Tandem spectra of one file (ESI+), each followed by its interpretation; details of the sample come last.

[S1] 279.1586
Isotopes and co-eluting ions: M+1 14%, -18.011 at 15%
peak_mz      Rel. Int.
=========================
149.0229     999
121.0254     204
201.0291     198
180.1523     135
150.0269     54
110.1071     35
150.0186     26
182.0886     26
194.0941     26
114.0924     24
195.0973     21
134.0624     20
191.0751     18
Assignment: C16H23O4+; most likely C16H22O4 as [M+H]+. No structure assigned. Class: Benzene and substituted derivatives. RT = 3.2 min Energy setting: 20.
Ranked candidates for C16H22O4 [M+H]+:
Dibutyl phthalate, CCCCOC(=O)c1ccccc1C(=O)OCCCC, p=0.33
Diisobutyl phthalate, CC(C)COC(=O)c1ccccc1C(=O)OCC(C)C, p=0.07
something else, p=0.60
Assigned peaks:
149.0229 = C8H5O3+

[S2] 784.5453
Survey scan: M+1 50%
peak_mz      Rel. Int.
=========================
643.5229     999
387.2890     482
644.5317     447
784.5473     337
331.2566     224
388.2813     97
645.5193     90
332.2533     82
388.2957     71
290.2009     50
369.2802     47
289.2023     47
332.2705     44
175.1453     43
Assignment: Best ion formula, uncertain: C43H79NO9P+. RT = 3.3 min Energy setting: 20.
Assigned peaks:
784.5473 = C43H79NO9P+ precursor
645.5193 = C37H74O6P+
643.5229 = C41H72O3P+
388.2957 = C21H43NO3P+
387.2890 = C25H39O3+
369.2802 = C25H37O2+
289.2023 = C15H29O5+

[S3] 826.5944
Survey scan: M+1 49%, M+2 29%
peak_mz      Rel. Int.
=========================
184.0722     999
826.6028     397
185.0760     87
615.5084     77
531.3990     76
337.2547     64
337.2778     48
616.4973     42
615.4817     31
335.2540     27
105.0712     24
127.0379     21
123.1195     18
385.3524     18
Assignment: Likely the lipid PC 38:4;O (C46H84NO9P, [M+H]+). RT = 3.3 min Energy setting: 20.
Assigned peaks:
826.6028 = C46H85NO9P+ precursor
531.3990 = C33H56O3P+
337.2547 = C24H33O+
184.0722 = C5H15NO4P+

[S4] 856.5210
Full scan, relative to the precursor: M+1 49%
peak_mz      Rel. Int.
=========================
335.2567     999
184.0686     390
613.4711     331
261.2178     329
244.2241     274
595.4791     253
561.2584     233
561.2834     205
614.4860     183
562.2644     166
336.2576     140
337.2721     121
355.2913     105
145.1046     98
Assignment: Unknown. RT = 3.3 min Energy setting: 20.

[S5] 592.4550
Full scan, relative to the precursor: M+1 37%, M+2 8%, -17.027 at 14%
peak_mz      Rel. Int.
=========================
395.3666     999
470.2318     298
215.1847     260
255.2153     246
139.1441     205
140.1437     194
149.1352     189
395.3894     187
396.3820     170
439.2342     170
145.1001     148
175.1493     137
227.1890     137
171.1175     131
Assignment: Tentatively Stigmasterol glucoside, CCC(C=CC(C)C1CCC2C3CC=C4CC(OC5OC(CO)C(O)C(O)C5O)CCC4(C)C3CCC12C)C(C)C or a related isomer (C35H58O6, [M+NH4]+). Class: Steroids and steroid derivatives. RT = 3.3 min Energy setting: 20.
Ranked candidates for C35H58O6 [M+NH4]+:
Stigmasterol glucoside, CCC(C=CC(C)C1CCC2C3CC=C4CC(OC5OC(CO)C(O)C(O)C5O)CCC4(C)C3CCC12C)C(C)C, p=0.26
Clerosterol glucoside, C=C(C)C(CC)CCC(C)C1CCC2C3CC=C4CC(OC5OC(CO)C(O)C(O)C5O)CCC4(C)C3CCC12C, p=0.07
something else, p=0.67
Assigned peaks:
396.3820 = C25H50NO2+
395.3894 = C26H51O2+
395.3666 = C29H47+
175.1493 = C13H19+
171.1175 = C13H15+
145.1001 = C11H13+

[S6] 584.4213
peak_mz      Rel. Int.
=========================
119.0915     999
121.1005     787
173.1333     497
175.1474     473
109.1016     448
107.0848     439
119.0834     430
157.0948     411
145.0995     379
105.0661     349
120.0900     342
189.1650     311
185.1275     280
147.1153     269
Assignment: Small ions: 173.1333 C13H17+, 109.1016 C8H13+. RT = 3.2 min Energy setting: 20.

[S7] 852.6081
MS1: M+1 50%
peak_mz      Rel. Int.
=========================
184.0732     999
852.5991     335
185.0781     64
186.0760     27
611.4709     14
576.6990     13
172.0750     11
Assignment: C48H87NO9P+; most likely C48H86NO9P as [M+H]+. No structure assigned. A better scan would help confirm this. RT = 3.3 min Energy setting: 20.
Assigned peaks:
184.0732 = C5H15NO4P+

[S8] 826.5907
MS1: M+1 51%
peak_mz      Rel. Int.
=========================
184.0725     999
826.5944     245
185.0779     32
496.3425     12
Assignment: Best ion formula, uncertain: C46H85NO9P+. RT = 3.2 min Energy setting: 20.
Assigned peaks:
826.5944 = C46H85NO9P+ precursor
184.0725 = C5H15NO4P+

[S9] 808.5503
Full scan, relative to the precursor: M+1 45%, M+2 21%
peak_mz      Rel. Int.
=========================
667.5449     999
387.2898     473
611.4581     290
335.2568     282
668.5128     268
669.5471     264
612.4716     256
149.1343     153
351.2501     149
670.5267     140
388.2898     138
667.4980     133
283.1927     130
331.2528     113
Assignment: Likely the lipid PE 40:6;O (C45H78NO9P, [M+H]+). A better scan would help confirm this. RT = 3.2 min Energy setting: 20.
Assigned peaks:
669.5471 = C43H73O5+
667.5449 = C40H76O5P+
667.4980 = C42H67O6+
611.4581 = C39H64O3P+
387.2898 = C25H39O3+
335.2568 = C21H35O3+

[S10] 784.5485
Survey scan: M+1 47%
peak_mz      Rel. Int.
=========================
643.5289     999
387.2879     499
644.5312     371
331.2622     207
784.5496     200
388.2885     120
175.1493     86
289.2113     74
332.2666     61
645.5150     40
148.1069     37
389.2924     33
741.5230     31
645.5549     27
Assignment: Best ion formula, uncertain: C43H79NO9P+. RT = 3.2 min Energy setting: 20.
Assigned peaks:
784.5496 = C43H79NO9P+ precursor
643.5289 = C41H71O5+
387.2879 = C25H39O3+
331.2622 = C22H35O2+
175.1493 = C13H19+

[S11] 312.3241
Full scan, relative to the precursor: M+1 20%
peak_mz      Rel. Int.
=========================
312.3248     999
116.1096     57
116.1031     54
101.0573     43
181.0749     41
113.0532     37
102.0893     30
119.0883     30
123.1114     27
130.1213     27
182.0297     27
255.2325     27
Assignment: Best ion formula, uncertain: C20H42NO+. A better scan would help confirm this. RT = 3.3 min Energy setting: 20.

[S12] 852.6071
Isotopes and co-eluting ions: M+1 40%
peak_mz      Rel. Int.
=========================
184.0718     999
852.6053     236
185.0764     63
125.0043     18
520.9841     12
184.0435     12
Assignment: Best ion formula, uncertain: C48H87NO9P+. RT = 3.3 min Energy setting: 20.

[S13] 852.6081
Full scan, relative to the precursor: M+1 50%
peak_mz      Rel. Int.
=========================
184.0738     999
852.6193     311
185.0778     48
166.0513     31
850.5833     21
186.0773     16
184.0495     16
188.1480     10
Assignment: C48H87NO9P+; most likely C48H86NO9P as [M+H]+. No structure assigned. A better scan would help confirm this. RT = 3.3 min Energy setting: 20.
Assigned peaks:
852.6193 = C48H87NO9P+ precursor
184.0738 = C5H15NO4P+

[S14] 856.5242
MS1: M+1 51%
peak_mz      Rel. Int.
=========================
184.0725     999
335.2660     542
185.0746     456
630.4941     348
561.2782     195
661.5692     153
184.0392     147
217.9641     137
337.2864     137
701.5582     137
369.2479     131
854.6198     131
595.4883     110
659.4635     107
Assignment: No confident match or formula. RT = 3.3 min Energy setting: 20.

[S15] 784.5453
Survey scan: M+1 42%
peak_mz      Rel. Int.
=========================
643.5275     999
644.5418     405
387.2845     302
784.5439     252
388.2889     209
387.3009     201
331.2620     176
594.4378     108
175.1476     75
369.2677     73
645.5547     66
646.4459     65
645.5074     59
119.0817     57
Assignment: C43H79NO9P+; most likely C43H78NO9P as [M+H]+. No structure assigned. RT = 3.3 min Energy setting: 20.
Assigned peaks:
784.5439 = C43H79NO9P+ precursor
646.4459 = C34H65NO8P+
645.5074 = C40H69O6+
643.5275 = C41H71O5+
387.3009 = C22H44O3P+
331.2620 = C22H35O2+
175.1476 = C13H19+

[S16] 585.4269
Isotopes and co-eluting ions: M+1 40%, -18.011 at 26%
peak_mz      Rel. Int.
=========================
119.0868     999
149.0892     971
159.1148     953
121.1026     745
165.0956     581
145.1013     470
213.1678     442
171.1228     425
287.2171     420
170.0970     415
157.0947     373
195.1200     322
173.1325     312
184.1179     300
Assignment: Best ion formula, uncertain: C40H57O3+. Some main peaks are unassigned, so the spectrum may be mixed. RT = 3.2 min Energy setting: 20.

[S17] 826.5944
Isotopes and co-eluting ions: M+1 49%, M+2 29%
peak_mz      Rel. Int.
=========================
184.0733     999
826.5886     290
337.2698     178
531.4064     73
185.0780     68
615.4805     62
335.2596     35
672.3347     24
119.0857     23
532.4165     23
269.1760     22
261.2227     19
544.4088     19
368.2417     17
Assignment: Best ion formula, uncertain: C46H85NO9P+. Class: Glycerophospholipids. RT = 3.3 min Energy setting: 20.
Assigned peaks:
826.5886 = C46H85NO9P+ precursor
531.4064 = C33H55O5+
184.0733 = C5H15NO4P+

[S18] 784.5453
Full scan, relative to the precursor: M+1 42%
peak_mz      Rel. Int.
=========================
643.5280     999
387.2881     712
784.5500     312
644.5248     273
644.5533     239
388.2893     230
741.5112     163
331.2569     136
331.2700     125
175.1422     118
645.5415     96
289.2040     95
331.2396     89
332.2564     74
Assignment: C43H79NO9P+; most likely C43H78NO9P as [M+H]+. No structure assigned. RT = 3.3 min Energy setting: 20.
Assigned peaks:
784.5500 = C43H79NO9P+ precursor
741.5112 = C41H74O9P+
644.5248 = C40H70NO5+
643.5280 = C41H71O5+
387.2881 = C25H39O3+

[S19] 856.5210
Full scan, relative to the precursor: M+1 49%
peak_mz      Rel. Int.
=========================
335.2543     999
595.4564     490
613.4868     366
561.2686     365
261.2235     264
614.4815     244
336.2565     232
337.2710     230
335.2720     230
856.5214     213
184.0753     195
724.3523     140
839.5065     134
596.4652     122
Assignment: Not annotated. RT = 3.2 min Energy setting: 20.

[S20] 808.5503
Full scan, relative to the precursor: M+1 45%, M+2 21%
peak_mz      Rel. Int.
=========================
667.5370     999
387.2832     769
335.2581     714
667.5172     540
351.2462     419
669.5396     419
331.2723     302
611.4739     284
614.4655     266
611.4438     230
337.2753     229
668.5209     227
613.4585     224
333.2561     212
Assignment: Best ion formula, uncertain: C45H79NO9P+. A better scan would help confirm this. RT = 3.3 min Energy setting: 20.
Assigned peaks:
669.5396 = C43H74O3P+
337.2753 = C21H37O3+
335.2581 = C21H35O3+

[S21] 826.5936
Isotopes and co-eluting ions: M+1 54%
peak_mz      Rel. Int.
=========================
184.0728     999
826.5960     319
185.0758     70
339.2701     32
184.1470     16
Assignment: Best ion formula, uncertain: C46H85NO9P+. RT = 3.2 min Energy setting: 20.
Assigned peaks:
826.5960 = C46H85NO9P+ precursor
184.0728 = C5H15NO4P+

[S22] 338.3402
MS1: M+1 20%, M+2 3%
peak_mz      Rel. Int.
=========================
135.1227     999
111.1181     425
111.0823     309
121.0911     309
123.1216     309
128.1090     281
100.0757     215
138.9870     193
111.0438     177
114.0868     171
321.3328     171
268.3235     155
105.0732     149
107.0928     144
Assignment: Composition C22H44NO+; not identified further. A better scan would help confirm this. Some main peaks are unassigned, so the spectrum may be mixed. RT = 3.3 min Energy setting: 20.

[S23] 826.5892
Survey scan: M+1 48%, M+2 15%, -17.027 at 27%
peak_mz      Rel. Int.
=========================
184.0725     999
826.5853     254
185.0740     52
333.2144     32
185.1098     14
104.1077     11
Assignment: Best ion formula, uncertain: C46H85NO9P+. RT = 3.2 min Energy setting: 20.
Assigned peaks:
184.0725 = C5H15NO4P+

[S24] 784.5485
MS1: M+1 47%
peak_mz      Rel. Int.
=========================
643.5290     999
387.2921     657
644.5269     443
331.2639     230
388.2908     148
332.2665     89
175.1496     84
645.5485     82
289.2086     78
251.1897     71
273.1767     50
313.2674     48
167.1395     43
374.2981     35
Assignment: C43H79NO9P+; most likely C43H78NO9P as [M+H]+. No structure assigned. RT = 3.2 min Energy setting: 20.
Assigned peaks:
645.5485 = C41H73O5+
644.5269 = C40H70NO5+
643.5290 = C41H71O5+
331.2639 = C22H35O2+

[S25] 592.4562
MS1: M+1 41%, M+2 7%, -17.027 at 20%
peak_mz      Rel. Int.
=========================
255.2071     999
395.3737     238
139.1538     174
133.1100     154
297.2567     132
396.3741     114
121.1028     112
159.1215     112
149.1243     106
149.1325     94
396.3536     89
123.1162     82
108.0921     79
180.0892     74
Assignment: Best ion formula, uncertain: C35H62NO6+. Some main peaks are unassigned, so the spectrum may be mixed. RT = 3.3 min Energy setting: 20.

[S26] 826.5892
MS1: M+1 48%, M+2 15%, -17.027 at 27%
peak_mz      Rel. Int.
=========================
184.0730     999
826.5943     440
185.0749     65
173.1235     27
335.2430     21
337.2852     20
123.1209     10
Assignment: C46H85NO9P+; most likely C46H84NO9P as [M+H]+. No structure assigned. RT = 3.2 min Energy setting: 20.
Assigned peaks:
826.5943 = C46H85NO9P+ precursor
184.0730 = C5H15NO4P+

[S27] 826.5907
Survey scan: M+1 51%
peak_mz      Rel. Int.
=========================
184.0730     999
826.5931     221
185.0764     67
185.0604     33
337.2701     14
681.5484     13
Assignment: Best ion formula, uncertain: C46H85NO9P+. RT = 3.3 min Energy setting: 20.
Assigned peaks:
826.5931 = C46H85NO9P+ precursor
184.0730 = C5H15NO4P+

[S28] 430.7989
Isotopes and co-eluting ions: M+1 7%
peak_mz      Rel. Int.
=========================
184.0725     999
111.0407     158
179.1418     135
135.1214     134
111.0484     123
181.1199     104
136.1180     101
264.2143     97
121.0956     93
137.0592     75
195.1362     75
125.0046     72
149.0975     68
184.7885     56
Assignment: Reads as multiply charged ion. This ion alone may not settle the call. RT = 3.2 min Energy setting: 20.

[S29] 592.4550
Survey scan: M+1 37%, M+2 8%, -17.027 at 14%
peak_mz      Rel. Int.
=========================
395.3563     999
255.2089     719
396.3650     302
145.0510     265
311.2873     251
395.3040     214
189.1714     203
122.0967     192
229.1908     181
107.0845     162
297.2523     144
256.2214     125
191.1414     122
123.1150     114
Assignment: Best ion formula, uncertain: C35H62NO6+. RT = 3.3 min Energy setting: 20.
Assigned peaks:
396.3650 = C28H46N+
255.2089 = C19H27+
122.0967 = C8H12N+
107.0845 = C8H11+

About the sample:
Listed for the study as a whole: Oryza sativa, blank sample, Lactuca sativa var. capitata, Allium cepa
Instrument: Waters Xevo G2 Q-Tof
Sample metadata: tissue: leaf, stem; growth med: soil (promix and vermiculite); organism: Basella alba
Data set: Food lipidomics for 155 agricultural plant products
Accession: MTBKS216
